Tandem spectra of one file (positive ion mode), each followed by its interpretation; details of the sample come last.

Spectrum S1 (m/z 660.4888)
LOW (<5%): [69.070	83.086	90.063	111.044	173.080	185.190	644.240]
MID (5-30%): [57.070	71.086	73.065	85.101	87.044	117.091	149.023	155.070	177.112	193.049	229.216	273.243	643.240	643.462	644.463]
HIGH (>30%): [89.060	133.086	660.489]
[M+NH4]+ of C32H66O12; a weak lead is CCCCCCCCCCOCCOCCOCCOCCOCCOCCOCCOCCOCCOCCOCCO or something close to it. Likely class: Organooxygen compounds. (p = 0.58). Elutes at 2146 s.
Assigned peaks: 57.070 = C4H9+ | 71.086 = C5H11+ | 73.065 = C4H9O+ | 83.086 = C6H11+ | 85.101 = C6H13+ | 87.044 = C4H7O2+ | 89.060 = C4H9O2+ | 117.091 = C6H13O2+ | 133.086 = C6H13O3+ | 149.023 = C8H5O3+ | 155.070 = C8H11O3+ | 177.112 = C8H17O4+ | 193.049 = C10H9O4+ | 229.216 = C14H29O2+ | 273.243 = C16H33O3+ | 643.462 = C32H67O12+ loss of NH3 | 660.489 = C32H70NO12+ (precursor)
Structure candidates for C32H66O12 [M+NH4]+, most likely first: 0.58 CCCCCCCCCCOCCOCCOCCOCCOCCOCCOCCOCCOCCOCCOCCO | 0.42 other

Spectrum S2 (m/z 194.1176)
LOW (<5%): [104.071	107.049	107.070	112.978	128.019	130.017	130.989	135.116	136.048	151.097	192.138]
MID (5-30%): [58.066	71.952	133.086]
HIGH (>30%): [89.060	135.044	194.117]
Ion formula probably C11H16NO2+. The call may need more than this one scan. (p = 0.77). Elutes at 2140 s.
Assigned peaks: 58.066 = C3H8N+ loss of C8H8O2 | 107.049 = C7H7O+ loss of C4H9NO | 135.044 = C8H7O2+ loss of C3H9N | 194.117 = C11H16NO2+ (precursor)

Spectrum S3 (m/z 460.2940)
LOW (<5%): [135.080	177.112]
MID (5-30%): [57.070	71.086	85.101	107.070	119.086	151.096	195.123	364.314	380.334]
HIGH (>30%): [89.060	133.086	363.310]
[M+NH4]+ of C20H42O8S; a weak lead is CCCCCCCCCCCCOCCOCCOCCOCCOS(=O)(=O)O or something close to it. Likely class: Organic sulfuric acids and derivatives. (p = 0.55). Elutes at 2138 s.
Assigned peaks: 57.070 = C4H9+ | 71.086 = C5H11+ | 85.101 = C6H13+ | 89.060 = C4H9O2+ | 107.070 = C4H11O3+ | 119.086 = C9H11+ | 133.086 = C6H13O3+ | 135.080 = C9H11O+ | 151.096 = C6H15O4+ | 177.112 = C8H17O4+ | 195.123 = C8H19O5+ | 363.310 = C20H43O5+ loss of H3NO3S
Structure candidates for C20H42O8S [M+NH4]+, most likely first: 0.55 CCCCCCCCCCCCOCCOCCOCCOCCOS(=O)(=O)O | 0.45 other

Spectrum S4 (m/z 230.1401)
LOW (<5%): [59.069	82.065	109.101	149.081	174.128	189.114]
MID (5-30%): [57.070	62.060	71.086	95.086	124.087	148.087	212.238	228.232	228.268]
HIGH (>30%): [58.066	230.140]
Ion formula probably C12H16N5+. (p = 0.64). Elutes at 2117 s.
Assigned peaks: 57.070 = C4H9+ loss of C8H7N5 | 58.066 = C3H8N+ loss of C9H8N4 | 71.086 = C5H11+ loss of C7H5N5 | 95.086 = C7H11+ loss of C5H5N5 | 124.087 = C6H10N3+ loss of C6H6N2 | 148.087 = C8H10N3+ loss of C4H6N2 | 149.081 = C7H9N4+ loss of C5H7N | 230.140 = C12H16N5+ (precursor)
Structure candidates for C12H15N5 [M+H]+, most likely first: 0.12 Cc1cc(C)nc(Nc2nc(C)cc(C)n2)n1 | 0.12 Cc1cc(Nc2cc(C)nc(C)n2)nc(C)n1 | 0.04 Cc1cc(Nc2nc(C)cc(C)n2)nc(C)n1 (in silico) | 0.72 other

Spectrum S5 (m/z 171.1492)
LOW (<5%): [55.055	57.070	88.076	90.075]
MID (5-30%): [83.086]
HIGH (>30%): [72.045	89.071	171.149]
C9H19N2O+; most likely C9H18N2O as [M+H]+. No structure assigned. (p = 0.89). Elutes at 2138 s.
Assigned peaks: 55.055 = C4H7+ loss of C5H12N2O | 72.045 = C3H6NO+ loss of C6H13N | 83.086 = C6H11+ loss of C3H8N2O | 88.076 = C4H10NO+ loss of C5H9N | 89.071 = C3H9N2O+ loss of C6H10 | 171.149 = C9H19N2O+ (precursor)
Structure candidates for C9H18N2O [M+H]+, most likely first: 0.14 3-Cyclohexyl-1,1-dimethylurea, CN(C)C(=O)NC1CCCCC1 | 0.86 other

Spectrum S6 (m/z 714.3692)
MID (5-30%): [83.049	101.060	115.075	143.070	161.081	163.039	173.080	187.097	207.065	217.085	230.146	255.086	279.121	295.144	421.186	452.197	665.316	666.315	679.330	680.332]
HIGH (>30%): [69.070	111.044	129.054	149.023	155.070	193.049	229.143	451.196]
Losses from the precursor: H2O + NH3 to 679.330. Small ions: 101.060 C5H9O2+, 83.049 C5H7O+, 69.070 C5H9+. Tentative formulas, best first: C35H56NO14+ 0.35. Elutes at 2147 s.

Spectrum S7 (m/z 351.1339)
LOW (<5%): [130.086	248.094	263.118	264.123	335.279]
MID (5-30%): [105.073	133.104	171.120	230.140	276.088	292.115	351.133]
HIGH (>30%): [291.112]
C20H19N2O4+; most likely C20H18N2O4 as [M+H]+. No structure assigned. (p = 0.79). Elutes at 2139 s.
Assigned peaks: 130.086 = C6H12NO2+ | 291.112 = C18H15N2O2+ loss of C2H4O2 | 351.133 = C20H19N2O4+ (precursor)

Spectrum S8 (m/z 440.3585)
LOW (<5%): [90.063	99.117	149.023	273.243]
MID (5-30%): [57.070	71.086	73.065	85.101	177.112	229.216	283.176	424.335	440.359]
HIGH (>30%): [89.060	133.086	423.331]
[M+NH4]+ of C22H46O7; a weak lead is CCCCCCCCCCOCCOCCOCCOCCOCCOCCO or something close to it. (p = 0.63). Elutes at 2121 s.
Assigned peaks: 57.070 = C4H9+ | 71.086 = C5H11+ | 73.065 = C4H9O+ | 85.101 = C6H13+ | 89.060 = C4H9O2+ | 133.086 = C6H13O3+ | 177.112 = C8H17O4+ | 229.216 = C14H29O2+ | 283.176 = C12H27O7+ loss of C10H23N | 423.331 = C22H47O7+ loss of NH3 | 440.359 = C22H50NO7+ (precursor)
Structure candidates for C22H46O7 [M+NH4]+, most likely first: 0.63 CCCCCCCCCCOCCOCCOCCOCCOCCOCCO | 0.06 CC(C)CCCCCCCOCCOCCOCCOCCOCCOCCO | 0.31 other

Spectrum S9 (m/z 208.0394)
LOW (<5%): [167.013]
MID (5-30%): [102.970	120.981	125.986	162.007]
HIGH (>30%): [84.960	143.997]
Likely calcium adduct ion: CaC7H10N3O2+. (p = 0.80). Elutes at 2135 s.

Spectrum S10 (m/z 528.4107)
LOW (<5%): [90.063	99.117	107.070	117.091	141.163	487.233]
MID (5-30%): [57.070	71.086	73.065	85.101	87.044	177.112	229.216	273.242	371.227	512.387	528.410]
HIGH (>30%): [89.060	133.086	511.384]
[M+NH4]+ of C26H54O9; probably CCCCCCCCCCOCCOCCOCCOCCOCCOCCOCCOCCO or a near isomer. Likely class: Organooxygen compounds. (p = 0.70). Elutes at 2139 s.
Assigned peaks: 57.070 = C4H9+ | 71.086 = C5H11+ | 73.065 = C4H9O+ | 85.101 = C6H13+ | 87.044 = C4H7O2+ | 89.060 = C4H9O2+ | 117.091 = C6H13O2+ | 133.086 = C6H13O3+ | 177.112 = C8H17O4+ | 229.216 = C14H29O2+ | 273.242 = C16H33O3+ | 371.227 = C16H35O9+ loss of C10H23N | 511.384 = C26H55O9+ loss of NH3 | 528.410 = C26H58NO9+ (precursor)
Structure candidates for C26H54O9 [M+NH4]+, most likely first: 0.70 CCCCCCCCCCOCCOCCOCCOCCOCCOCCOCCOCCO | 0.30 other

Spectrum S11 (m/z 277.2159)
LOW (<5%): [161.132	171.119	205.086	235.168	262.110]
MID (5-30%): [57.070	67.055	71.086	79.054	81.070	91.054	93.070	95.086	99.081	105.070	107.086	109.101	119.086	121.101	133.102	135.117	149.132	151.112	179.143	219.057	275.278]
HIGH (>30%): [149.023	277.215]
Composition C18H29O2+; not identified further. (p = 0.99). Elutes at 2146 s.
Assigned peaks: 57.070 = C4H9+ | 67.055 = C5H7+ | 71.086 = C5H11+ | 79.054 = C6H7+ loss of C12H22O2 | 81.070 = C6H9+ loss of C12H20O2 | 91.054 = C7H7+ loss of C11H22O2 | 93.070 = C7H9+ loss of C11H20O2 | 95.086 = C7H11+ loss of C11H18O2 | 99.081 = C6H11O+ loss of C12H18O | 105.070 = C8H9+ loss of C10H20O2 | 107.086 = C8H11+ loss of C10H18O2 | 109.101 = C8H13+ loss of C10H16O2 | 119.086 = C9H11+ loss of C9H18O2 | 121.101 = C9H13+ loss of C9H16O2 | 133.102 = C10H13+ loss of C8H16O2 | 135.117 = C10H15+ loss of C8H14O2 | 149.132 = C11H17+ loss of C7H12O2 | 151.112 = C10H15O+ loss of C8H14O | 161.132 = C12H17+ loss of C6H12O2 | 179.143 = C12H19O+ loss of C6H10O | 235.168 = C15H23O2+ loss of C3H6 | 277.215 = C18H29O2+ (precursor)

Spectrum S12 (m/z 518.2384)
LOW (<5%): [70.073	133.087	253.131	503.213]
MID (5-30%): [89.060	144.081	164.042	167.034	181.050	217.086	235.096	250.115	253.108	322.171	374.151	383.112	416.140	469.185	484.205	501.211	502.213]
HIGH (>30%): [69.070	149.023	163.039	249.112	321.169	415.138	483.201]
Ion formula probably C27H36NO9+. (p = 0.78). Elutes at 2144 s.
Assigned peaks: 69.070 = C5H9+ | 89.060 = C4H9O2+ | 144.081 = C10H10N+ | 149.023 = C8H5O3+ | 163.039 = C9H7O3+ | 167.034 = C8H7O4+ | 181.050 = C9H9O4+ | 217.086 = C13H13O3+ | 235.096 = C13H15O4+ | 249.112 = C14H17O4+ | 253.108 = C13H17O5+ | 321.169 = C18H25O5+ loss of C9H11NO4 | 415.138 = C22H23O8+ loss of C5H13NO | 469.185 = C26H29O8+ loss of CH7NO | 483.201 = C27H31O8+ loss of H2O + NH3 | 501.211 = C27H33O9+ loss of NH3

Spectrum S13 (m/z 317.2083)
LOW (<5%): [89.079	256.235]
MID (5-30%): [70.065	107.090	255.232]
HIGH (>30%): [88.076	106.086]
Small ions: 106.086 C4H12NO2+, 88.076 C4H10NO+, 70.065 C4H8N+. Tentative formulas, best first: C15H29N2O5+ 0.15. Elutes at 2145 s.

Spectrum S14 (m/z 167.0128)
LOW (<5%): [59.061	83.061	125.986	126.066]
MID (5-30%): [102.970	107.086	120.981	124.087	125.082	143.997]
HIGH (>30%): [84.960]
Reads as inorganic or metal-containing ion. (p = 0.80). Elutes at 2141 s.

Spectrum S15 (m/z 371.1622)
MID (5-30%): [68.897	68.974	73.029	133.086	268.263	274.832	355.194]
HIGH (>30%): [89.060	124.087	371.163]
Small ions: 124.087 C6H10N3+, 89.060 C4H9O2+, 73.029 C3H5O2+. Possible markers: 89.060 (polyethylene glycol unit). Elutes at 2146 s.

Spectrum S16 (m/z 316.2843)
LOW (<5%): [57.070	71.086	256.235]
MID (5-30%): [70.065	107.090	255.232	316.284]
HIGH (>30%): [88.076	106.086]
[M+H]+ of C18H37NO3; probably N,N-bis(2-hydroxyethyl)tetradecanamide, CCCCCCCCCCCCCC(=O)N(CCO)CCO or a near isomer. (p = 0.73). Elutes at 2143 s.
Assigned peaks: 70.065 = C4H8N+ | 88.076 = C4H10NO+ | 106.086 = C4H12NO2+ | 255.232 = C16H31O2+ loss of C2H7NO | 316.284 = C18H38NO3+ (precursor)
Structure candidates for C18H37NO3 [M+H]+, most likely first: 0.73 N,N-bis(2-hydroxyethyl)tetradecanamide, CCCCCCCCCCCCCC(=O)N(CCO)CCO | 0.27 other

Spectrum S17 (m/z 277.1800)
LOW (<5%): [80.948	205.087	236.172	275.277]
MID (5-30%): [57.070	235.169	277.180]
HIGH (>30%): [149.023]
Ion formula probably C17H25O3+. (p = 0.81). Elutes at 2118 s.
Assigned peaks: 57.070 = C4H9+ | 149.023 = C8H5O3+ loss of C9H20 | 235.169 = C15H23O2+ loss of C2H2O | 277.180 = C17H25O3+ (precursor)

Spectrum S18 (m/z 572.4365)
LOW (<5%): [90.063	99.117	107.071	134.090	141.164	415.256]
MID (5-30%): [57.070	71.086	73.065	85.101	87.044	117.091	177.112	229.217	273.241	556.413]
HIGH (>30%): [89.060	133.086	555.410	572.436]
[M+NH4]+ of C28H58O10; a weak lead is CCCCCCCCCCOCCOCCOCCOCCOCCOCCOCCOCCOCCO or something close to it. Likely class: Organooxygen compounds. (p = 0.52). Elutes at 2145 s.
Assigned peaks: 57.070 = C4H9+ | 71.086 = C5H11+ | 73.065 = C4H9O+ | 85.101 = C6H13+ | 87.044 = C4H7O2+ | 89.060 = C4H9O2+ | 99.117 = C7H15+ | 117.091 = C6H13O2+ | 133.086 = C6H13O3+ | 177.112 = C8H17O4+ | 229.217 = C14H29O2+ | 273.241 = C16H33O3+ | 415.256 = C18H39O10+ loss of C10H23N | 555.410 = C28H59O10+ loss of NH3 | 572.436 = C28H62NO10+ (precursor)
Structure candidates for C28H58O10 [M+NH4]+, most likely first: 0.52 CCCCCCCCCCOCCOCCOCCOCCOCCOCCOCCOCCOCCO | 0.04 CC(C)CCCCCCCOCCOCCOCCOCCOCCOCCOCCOCCOCCO | 0.44 other

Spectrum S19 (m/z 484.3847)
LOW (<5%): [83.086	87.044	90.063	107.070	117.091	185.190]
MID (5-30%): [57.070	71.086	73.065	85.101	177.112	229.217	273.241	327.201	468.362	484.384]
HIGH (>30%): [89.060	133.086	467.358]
[M+NH4]+ of C24H50O8; a weak lead is CCCCCCCCCCOCCOCCOCCOCCOCCOCCOCCO or something close to it. (p = 0.67). Elutes at 2133 s.
Assigned peaks: 57.070 = C4H9+ | 71.086 = C5H11+ | 73.065 = C4H9O+ | 85.101 = C6H13+ | 87.044 = C4H7O2+ | 89.060 = C4H9O2+ | 133.086 = C6H13O3+ | 177.112 = C8H17O4+ | 229.217 = C14H29O2+ | 327.201 = C14H31O8+ loss of C10H23N | 467.358 = C24H51O8+ loss of NH3 | 484.384 = C24H54NO8+ (precursor)
Structure candidates for C24H50O8 [M+NH4]+, most likely first: 0.67 CCCCCCCCCCOCCOCCOCCOCCOCCOCCOCCO | 0.33 other

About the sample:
Source: Mitragyna speciosa
MS platform: Q Exactive Plus
This injection: method: positive mode, Q Exactive Plus; material: leaf; strain: red vein
Title: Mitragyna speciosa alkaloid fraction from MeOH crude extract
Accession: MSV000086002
